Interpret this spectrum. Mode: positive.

{"spectrum_id": "S1", "precursor_mz": 207.1591, "precursor_charge": "1+", "peaks": [[55.055, 8, "C4H7+"], [57.070, 13, "C4H9+"], [84.959, 24], [89.060, 100, "C4H9O2+"], [98.960, 19], [101.096, 15, "C6H13O+"], [133.086, 19, "C6H13O3+ (C4H10O lost)"], [142.950, 13], [146.967, 16], [146.994, 10], [151.096, 13, "C6H15O4+ (C4H8 lost)"], [160.959, 20], [164.978, 7], [165.007, 14], [174.992, 7], [178.956, 21], [192.972, 18], [193.004, 9]]}
Annotation: [M+H]+ of C10H22O4; probably Triethylene glycol monobutyl ether, CCCCOCCOCCOCCO or a near isomer. Class: Organooxygen compounds. Confidence 0.79. tR 562 s.
Ranked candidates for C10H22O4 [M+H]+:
- 0.48 Triethylene glycol monobutyl ether, CCCCOCCOCCOCCO
- 0.52 none of these

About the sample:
Sample origin: Mus musculus
Acquired on: Q Exactive HF
Material: pancreatic islets
Project: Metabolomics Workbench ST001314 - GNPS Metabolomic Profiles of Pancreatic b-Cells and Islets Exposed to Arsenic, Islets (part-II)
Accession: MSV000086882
